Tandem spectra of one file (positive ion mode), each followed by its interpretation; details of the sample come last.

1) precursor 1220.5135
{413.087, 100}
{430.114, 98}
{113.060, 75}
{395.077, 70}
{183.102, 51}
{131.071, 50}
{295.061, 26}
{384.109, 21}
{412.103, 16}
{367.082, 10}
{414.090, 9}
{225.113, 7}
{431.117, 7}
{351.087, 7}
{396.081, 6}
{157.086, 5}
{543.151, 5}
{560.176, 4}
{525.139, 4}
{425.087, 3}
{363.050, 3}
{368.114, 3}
Low-mass fragments fit 131.071 C6H11O3+, 113.060 C6H9O2+. RT = 7.1 min

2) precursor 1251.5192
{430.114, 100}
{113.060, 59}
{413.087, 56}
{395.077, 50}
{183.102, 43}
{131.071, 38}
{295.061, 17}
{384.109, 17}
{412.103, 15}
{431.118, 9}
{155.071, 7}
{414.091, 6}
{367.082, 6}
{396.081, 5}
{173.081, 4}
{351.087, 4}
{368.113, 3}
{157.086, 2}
Low-mass fragments fit 155.071 C8H11O3+, 131.071 C6H11O3+, 113.060 C6H9O2+. RT = 7.1 min

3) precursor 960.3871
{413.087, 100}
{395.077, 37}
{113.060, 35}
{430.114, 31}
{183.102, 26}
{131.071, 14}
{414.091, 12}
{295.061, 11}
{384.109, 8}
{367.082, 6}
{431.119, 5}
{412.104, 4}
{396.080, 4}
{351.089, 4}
Low-mass fragments fit 131.071 C6H11O3+, 113.060 C6H9O2+. RT = 7.1 min

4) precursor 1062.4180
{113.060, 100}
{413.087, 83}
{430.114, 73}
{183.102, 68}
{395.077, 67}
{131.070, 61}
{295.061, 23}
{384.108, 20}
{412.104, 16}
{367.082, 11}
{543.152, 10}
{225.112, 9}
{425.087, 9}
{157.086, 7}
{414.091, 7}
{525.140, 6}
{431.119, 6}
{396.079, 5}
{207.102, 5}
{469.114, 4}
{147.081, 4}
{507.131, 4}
Low-mass fragments fit 157.086 C8H13O3+, 131.070 C6H11O3+, 113.060 C6H9O2+. RT = 7.0 min

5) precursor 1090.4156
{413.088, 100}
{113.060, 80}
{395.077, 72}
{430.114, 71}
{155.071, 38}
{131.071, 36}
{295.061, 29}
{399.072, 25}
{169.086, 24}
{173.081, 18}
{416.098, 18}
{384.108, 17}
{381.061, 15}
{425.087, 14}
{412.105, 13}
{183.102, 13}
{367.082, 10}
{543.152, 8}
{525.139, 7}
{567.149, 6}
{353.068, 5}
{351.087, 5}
Low-mass fragments fit 155.071 C8H11O3+, 131.071 C6H11O3+, 113.060 C6H9O2+. RT = 6.8 min

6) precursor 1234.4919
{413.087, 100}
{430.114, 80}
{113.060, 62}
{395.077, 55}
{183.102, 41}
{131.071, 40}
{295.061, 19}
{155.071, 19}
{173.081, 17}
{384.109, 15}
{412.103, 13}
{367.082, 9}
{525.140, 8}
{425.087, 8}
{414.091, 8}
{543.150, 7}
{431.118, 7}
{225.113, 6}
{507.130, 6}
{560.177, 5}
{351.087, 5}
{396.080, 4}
Low-mass fragments fit 155.071 C8H11O3+, 131.071 C6H11O3+, 113.060 C6H9O2+. RT = 7.0 min

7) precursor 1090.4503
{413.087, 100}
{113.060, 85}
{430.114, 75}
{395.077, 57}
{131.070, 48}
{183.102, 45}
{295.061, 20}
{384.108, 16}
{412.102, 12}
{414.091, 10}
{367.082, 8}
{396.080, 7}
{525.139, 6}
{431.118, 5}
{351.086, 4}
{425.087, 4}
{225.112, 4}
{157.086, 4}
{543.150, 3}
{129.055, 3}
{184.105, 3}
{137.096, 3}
Low-mass fragments fit 131.070 C6H11O3+, 113.060 C6H9O2+. RT = 7.1 min

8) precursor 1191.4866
{113.060, 100} "C6H9O2+"
{429.119, 94} "C22H21O9+"
{131.071, 79} "C6H11O3+"
{273.076, 75} "C15H13O5+"
{183.102, 53} "C10H15O3+"
{383.113, 52} "C21H19O7+"
{295.061, 32} "C17H11O5+"
{411.108, 28} "C22H19O8+"
{379.082, 25} "C21H15O7+"
{430.120, 19}
{369.097, 10} "C20H17O7+"
{337.071, 7} "C19H13O6+"
{413.087, 7} "C21H17O9+"
{225.113, 7} "C12H17O4+"
{397.092, 7} "C21H17O8+"
{157.086, 6} "C8H13O3+"
{109.065, 6} "C7H9O+"
{1161.818, 5}
{395.077, 5} "C21H15O8+"
{564.966, 5}
{255.066, 5} "C15H11O4+"
{243.122, 4} "C12H19O5+"
Ion formula probably C58H79O26+. RT = 7.1 min

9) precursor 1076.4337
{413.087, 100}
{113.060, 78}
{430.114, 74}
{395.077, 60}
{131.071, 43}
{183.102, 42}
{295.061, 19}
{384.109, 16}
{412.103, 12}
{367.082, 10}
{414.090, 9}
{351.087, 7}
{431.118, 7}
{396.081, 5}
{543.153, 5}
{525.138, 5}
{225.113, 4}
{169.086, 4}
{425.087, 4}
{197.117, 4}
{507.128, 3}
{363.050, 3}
Low-mass fragments fit 131.071 C6H11O3+, 113.060 C6H9O2+. RT = 6.9 min

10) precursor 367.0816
{367.082, 100} "C20H15O7+ precursor"
{352.058, 26} "C19H12O7+•"
{339.087, 25} "C19H15O6+ (loss of CO)"
{123.042, 8}
{237.110, 7}
{123.081, 7}
{137.058, 5}
{279.066, 5} "C17H11O4+ (loss of C3H4O3)"
{255.066, 4} "C15H11O4+"
{283.060, 4} "C16H11O5+ (loss of C4H4O2)"
{282.052, 4} "C16H10O5+•"
{101.060, 4}
{340.091, 3}
{311.092, 3} "C18H15O5+ (loss of C2O2)"
{115.075, 3}
{335.056, 3} "C19H11O6+ (loss of CH4O)"
{113.060, 3}
{353.064, 3}
{109.065, 3}
{121.102, 3}
{271.097, 3}
{139.076, 3}
Ion C20H15O7+, likely [M+H]+ of C20H14O7; structure open. RT = 7.0 min

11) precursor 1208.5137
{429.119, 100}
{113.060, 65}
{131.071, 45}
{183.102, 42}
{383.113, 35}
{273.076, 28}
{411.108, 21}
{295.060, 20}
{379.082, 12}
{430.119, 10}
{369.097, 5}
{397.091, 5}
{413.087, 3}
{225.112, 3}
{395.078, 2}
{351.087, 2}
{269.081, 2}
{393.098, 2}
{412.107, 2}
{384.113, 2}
Low-mass fragments fit 131.071 C6H11O3+, 113.060 C6H9O2+. RT = 7.1 min

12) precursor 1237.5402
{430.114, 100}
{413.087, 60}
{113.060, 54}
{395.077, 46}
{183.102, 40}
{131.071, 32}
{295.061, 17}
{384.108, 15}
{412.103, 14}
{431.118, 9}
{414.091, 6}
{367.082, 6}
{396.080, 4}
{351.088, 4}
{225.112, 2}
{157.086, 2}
Low-mass fragments fit 131.071 C6H11O3+, 113.060 C6H9O2+. RT = 7.1 min

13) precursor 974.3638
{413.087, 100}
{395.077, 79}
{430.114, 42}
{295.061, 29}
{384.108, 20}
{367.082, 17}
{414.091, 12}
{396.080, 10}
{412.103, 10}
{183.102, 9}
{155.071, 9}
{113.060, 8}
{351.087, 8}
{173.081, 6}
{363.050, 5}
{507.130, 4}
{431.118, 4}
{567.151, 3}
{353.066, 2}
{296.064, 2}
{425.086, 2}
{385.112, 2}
Low-mass fragments fit 155.071 C8H11O3+, 113.060 C6H9O2+. RT = 7.0 min

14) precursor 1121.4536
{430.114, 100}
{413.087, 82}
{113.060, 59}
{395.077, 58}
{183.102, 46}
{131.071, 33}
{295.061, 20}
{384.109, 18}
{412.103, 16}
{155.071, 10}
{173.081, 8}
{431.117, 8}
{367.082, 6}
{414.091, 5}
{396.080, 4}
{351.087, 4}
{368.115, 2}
Low-mass fragments fit 155.071 C8H11O3+, 131.071 C6H11O3+, 113.060 C6H9O2+. RT = 7.0 min

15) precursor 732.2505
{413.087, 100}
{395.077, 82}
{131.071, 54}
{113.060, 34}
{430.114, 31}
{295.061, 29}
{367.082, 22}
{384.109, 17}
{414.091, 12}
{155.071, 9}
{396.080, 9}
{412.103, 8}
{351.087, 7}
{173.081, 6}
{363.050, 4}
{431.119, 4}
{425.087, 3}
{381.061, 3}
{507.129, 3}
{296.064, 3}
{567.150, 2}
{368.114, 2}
Ranked ion formulas (unconfirmed): C35H42NO16+ (score 0.58, explains 94%). The first would be C35H38O16 as [M+NH4]+. Under C35H42NO16+: peaks explained: 430.114 C21H20NO9+, 413.087 C21H17O9+, 412.103 C21H18NO8+, 395.077 C21H15O8+, 384.109 C20H18NO7+, 367.082 C20H15O7+, 363.050 C20H11O7+, 351.087 C20H15O6+, 295.061 C17H11O5+, 173.081 C8H13O4+, 155.071 C8H11O3+, 131.071 C6H11O3+, 113.060 C6H9O2+. RT = 7.0 min

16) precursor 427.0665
{299.056, 100} "C16H11O6+"
{271.061, 39} "C15H11O5+"
{367.046, 19} "C19H11O8+ (loss of C2H4O2)"
{309.040, 15} "C17H9O6+"
{327.051, 14} "C17H11O7+"
{300.059, 12}
{395.040, 12} "C20H11O9+ (loss of CH4O)"
{123.081, 8}
{353.067, 8} "C19H13O7+ (loss of C2H2O3)"
{385.056, 6} "C19H13O9+ (loss of C2H2O)"
{123.042, 6}
{349.035, 4}
{427.067, 4} "C21H15O10+ precursor"
{113.060, 4}
{272.064, 3}
{133.086, 3}
{409.056, 3}
{223.095, 3}
{137.096, 3}
{111.081, 3}
{209.079, 2}
{137.057, 2}
Ion formula probably C21H15O10+. RT = 7.0 min

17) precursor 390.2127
{183.102, 100} "C10H15O3+"
{113.060, 36} "C6H9O2+"
{123.081, 11} "C8H11O+"
{169.086, 10} "C9H13O3+"
{149.024, 6} "C8H5O3+"
{131.070, 6} "C6H11O3+"
{109.065, 5} "C7H9O+"
{121.101, 5} "C9H13+"
{184.105, 5}
{155.070, 5} "C8H11O3+"
{115.076, 5} "C6H11O2+"
{101.060, 5} "C5H9O2+"
{111.044, 5} "C6H7O2+"
{109.101, 5} "C8H13+"
{243.123, 5} "C12H19O5+"
{111.080, 4} "C7H11O+"
{133.101, 4} "C10H13+"
{137.097, 4}
{182.098, 3}
{139.076, 3}
{149.096, 3}
{162.884, 3}
Ion formula probably C18H32NO8+. RT = 7.0 min

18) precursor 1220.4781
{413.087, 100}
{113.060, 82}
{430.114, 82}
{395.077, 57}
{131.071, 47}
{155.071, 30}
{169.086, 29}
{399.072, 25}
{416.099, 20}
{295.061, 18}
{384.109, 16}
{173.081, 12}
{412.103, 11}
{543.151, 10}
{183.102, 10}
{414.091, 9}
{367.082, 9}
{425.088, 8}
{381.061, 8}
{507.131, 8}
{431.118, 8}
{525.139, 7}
Low-mass fragments fit 155.071 C8H11O3+, 131.071 C6H11O3+, 113.060 C6H9O2+. RT = 6.8 min

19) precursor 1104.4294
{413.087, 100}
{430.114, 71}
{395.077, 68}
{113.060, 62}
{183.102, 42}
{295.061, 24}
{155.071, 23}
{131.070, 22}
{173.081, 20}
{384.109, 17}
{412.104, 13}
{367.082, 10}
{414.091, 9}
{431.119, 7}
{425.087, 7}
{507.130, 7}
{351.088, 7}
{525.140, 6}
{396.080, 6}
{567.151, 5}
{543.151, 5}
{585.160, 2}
Low-mass fragments fit 155.071 C8H11O3+, 131.070 C6H11O3+, 113.060 C6H9O2+. RT = 7.0 min

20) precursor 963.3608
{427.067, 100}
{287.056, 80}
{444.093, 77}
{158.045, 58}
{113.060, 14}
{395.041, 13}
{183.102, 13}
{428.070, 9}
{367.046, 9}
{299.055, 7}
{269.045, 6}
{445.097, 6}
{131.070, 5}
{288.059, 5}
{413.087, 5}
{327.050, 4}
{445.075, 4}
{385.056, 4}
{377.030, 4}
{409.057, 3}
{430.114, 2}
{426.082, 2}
Low-mass fragments fit 131.070 C6H11O3+, 113.060 C6H9O2+. RT = 6.9 min

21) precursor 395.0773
{367.082, 100} "C20H15O7+ (loss of CO)"
{352.058, 64} "C19H12O7+•"
{283.061, 61} "C16H11O5+"
{363.051, 48} "C20H11O7+ (loss of CH4O)"
{295.061, 39} "C17H11O5+"
{395.077, 36} "C21H15O8+ precursor"
{353.065, 28} "C19H13O7+ (loss of C2H2O)"
{301.071, 26}
{299.092, 25}
{283.116, 17}
{368.086, 15}
{335.056, 14} "C19H11O6+ (loss of C2H4O2)"
{282.053, 11} "C16H10O5+•"
{307.060, 9} "C18H11O5+ (loss of C3H4O3)"
{267.066, 8} "C16H11O4+"
{364.054, 7}
{284.065, 7}
{279.066, 4} "C17H11O4+"
{339.086, 4} "C19H15O6+ (loss of C2O2)"
{381.061, 4} "C20H13O8+ (loss of CH2)"
{306.053, 3}
{300.095, 3}
Ion C21H15O8+, likely [M+H]+ of C21H14O8; structure open. RT = 7.0 min

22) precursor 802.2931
{395.077, 100} "C21H15O8+"
{413.087, 88} "C21H17O9+"
{295.061, 33} "C17H11O5+"
{367.082, 29} "C20H15O7+"
{430.114, 18} "C21H20NO9+"
{384.109, 16} "C20H18NO7+"
{396.080, 12}
{414.091, 12}
{351.087, 8} "C20H15O6+"
{412.103, 7} "C21H18NO8+"
{183.102, 7} "C10H15O3+"
{363.051, 6} "C20H11O7+"
{113.060, 4} "C6H9O2+"
{381.061, 4}
{368.085, 3}
{385.091, 3}
{296.064, 3}
{431.119, 2}
{425.088, 2}
{299.092, 2}
Ion formula probably C39H48NO17+. This ion alone may not settle the call. RT = 7.0 min

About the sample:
Species: Streptomyces sp.
Instrument: Q Exactive
Medium: ISP-2 agar
Time: 14 days
Extract: methanol
Material: culture extract
Method: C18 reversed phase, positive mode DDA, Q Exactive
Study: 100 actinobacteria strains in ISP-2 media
